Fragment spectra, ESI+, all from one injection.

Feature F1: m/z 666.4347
{(60.0818;0.243) [C3H10N+] (71.0738;0.066) (86.0972;0.620) [C5H12N+] (104.1076;0.043) [C5H14NO+] (125.0004;0.210) [C2H6O4P+] (184.0738;1.000) [C5H15NO4P+] (666.4356;0.348) [precursor]}
Interpretation: Tentatively the lipid PC 25:1;O2 (C33H64NO10P, [M+H]+). Elutes at 12.8 min.

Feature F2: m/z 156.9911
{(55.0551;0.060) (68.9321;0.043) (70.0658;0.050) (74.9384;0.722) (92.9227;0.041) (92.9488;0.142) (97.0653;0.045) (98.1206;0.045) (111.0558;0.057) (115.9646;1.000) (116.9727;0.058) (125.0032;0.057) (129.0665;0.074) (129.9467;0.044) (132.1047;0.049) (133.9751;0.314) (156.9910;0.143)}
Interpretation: Reads as inorganic or metal-containing ion. Elutes at 12.8 min.

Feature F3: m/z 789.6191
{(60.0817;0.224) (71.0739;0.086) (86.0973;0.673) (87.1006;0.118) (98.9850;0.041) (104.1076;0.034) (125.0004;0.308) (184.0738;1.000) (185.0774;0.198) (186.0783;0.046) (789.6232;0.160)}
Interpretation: No annotation. Elutes at 13.1 min.

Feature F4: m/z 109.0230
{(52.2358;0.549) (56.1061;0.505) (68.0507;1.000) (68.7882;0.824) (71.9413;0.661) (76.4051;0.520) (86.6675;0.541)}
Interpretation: Reads as inorganic or metal-containing ion. This scan alone may not settle the call. Elutes at 13.2 min.

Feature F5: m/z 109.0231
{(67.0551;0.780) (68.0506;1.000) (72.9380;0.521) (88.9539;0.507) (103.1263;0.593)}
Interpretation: Reads as inorganic or metal-containing ion. This scan alone may not settle the call. Elutes at 13.3 min.

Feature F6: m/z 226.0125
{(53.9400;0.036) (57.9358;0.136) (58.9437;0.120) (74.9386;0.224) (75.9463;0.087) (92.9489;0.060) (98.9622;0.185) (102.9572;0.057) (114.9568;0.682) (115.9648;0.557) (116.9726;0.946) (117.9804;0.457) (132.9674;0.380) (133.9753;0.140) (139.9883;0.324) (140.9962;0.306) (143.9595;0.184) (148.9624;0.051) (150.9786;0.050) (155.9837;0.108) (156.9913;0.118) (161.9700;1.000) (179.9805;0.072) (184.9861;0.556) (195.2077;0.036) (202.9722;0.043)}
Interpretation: Reads as inorganic or metal-containing ion. Elutes at 13.2 min.

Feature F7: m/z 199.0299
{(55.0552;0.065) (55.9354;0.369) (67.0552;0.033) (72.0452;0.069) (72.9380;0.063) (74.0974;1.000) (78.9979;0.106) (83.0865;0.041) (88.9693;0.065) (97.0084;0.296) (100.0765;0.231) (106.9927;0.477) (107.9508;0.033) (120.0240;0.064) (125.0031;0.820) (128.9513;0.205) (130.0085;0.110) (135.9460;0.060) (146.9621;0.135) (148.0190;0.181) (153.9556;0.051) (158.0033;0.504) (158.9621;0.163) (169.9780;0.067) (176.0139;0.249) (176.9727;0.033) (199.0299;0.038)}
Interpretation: Reads as inorganic or metal-containing ion. This scan alone may not settle the call. Elutes at 13.0 min.

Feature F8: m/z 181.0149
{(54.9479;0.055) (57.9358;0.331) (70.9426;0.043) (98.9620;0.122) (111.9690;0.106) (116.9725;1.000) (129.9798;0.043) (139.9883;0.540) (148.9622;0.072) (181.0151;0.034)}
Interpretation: Reads as inorganic or metal-containing ion. Elutes at 12.8 min.

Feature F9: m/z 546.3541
{(56.0504;0.030) (57.0708;0.105) [C4H9+] (60.0818;0.119) [C3H10N+] (71.0739;0.076) (71.0867;0.059) [C5H11+] (86.0973;0.330) [C5H12N+] (104.1077;1.000) [C5H14NO+] (146.9823;0.207) [C2H5NaO4P+] (341.3055;0.090) (487.2803;0.227) [C23H45NaO7P+ (loss of C3H9N)] (546.3546;0.978) [precursor]}
Interpretation: Ion C26H54NNaO7P+, likely [M+Na]+ of C26H54NO7P; structure open. Likely class: Glycerophospholipids. Elutes at 12.9 min.

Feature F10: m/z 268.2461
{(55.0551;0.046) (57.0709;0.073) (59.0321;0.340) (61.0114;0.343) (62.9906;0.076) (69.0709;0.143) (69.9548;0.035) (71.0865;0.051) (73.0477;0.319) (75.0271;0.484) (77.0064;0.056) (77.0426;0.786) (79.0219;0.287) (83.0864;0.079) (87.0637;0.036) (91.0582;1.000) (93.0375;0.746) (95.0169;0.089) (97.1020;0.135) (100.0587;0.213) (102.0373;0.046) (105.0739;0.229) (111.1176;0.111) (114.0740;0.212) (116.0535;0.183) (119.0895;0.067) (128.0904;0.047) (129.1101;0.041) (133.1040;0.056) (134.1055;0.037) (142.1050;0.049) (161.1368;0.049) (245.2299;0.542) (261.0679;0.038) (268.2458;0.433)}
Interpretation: No annotation. Elutes at 13.0 min.

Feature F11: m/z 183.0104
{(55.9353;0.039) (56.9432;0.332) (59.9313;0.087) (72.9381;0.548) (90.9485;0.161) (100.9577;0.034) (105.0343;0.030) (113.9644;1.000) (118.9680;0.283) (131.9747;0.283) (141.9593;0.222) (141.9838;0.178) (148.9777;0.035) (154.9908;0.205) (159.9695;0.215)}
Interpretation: Reads as inorganic or metal-containing ion. Elutes at 13.3 min.

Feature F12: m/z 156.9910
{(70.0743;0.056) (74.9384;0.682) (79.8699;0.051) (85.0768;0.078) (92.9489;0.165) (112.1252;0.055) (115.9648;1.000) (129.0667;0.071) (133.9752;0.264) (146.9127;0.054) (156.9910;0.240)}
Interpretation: Reads as inorganic or metal-containing ion. Elutes at 13.2 min.

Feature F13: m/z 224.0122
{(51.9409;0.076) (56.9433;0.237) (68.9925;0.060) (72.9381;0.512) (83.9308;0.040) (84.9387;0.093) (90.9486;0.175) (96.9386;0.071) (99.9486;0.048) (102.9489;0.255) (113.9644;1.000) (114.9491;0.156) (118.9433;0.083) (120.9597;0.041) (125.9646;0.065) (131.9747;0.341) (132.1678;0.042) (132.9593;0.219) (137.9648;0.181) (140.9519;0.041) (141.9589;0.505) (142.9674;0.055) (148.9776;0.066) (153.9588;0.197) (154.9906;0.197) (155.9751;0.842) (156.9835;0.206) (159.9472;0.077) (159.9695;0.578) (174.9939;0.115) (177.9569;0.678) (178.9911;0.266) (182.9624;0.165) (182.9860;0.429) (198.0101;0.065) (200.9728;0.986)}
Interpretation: Reads as inorganic or metal-containing ion. Elutes at 13.1 min.

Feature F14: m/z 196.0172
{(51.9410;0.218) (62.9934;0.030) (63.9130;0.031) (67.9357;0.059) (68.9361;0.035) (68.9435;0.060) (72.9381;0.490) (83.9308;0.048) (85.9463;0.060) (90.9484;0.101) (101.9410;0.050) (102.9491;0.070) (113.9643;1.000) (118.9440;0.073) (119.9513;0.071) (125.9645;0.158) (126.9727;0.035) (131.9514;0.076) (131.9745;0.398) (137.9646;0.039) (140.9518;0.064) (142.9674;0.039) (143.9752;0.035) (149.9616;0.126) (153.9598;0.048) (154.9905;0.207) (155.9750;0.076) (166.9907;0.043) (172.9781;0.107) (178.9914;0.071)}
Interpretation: Reads as inorganic or metal-containing ion. Elutes at 12.9 min.

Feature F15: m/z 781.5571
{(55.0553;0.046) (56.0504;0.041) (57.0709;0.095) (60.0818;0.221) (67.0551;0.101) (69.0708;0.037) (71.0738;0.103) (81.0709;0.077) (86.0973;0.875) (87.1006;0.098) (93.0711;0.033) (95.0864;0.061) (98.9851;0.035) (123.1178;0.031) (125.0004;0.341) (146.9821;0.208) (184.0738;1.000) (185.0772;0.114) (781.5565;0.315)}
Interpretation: Unknown. Elutes at 12.8 min.

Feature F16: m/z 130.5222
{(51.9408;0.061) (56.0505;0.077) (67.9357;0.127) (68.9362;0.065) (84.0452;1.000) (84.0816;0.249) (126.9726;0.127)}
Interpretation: Reads as inorganic or metal-containing ion. This scan alone may not settle the call. Elutes at 13.0 min.

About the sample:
Organism: Mus musculus domesticus
Acquired on: Q Exactive
Material: serum
Project: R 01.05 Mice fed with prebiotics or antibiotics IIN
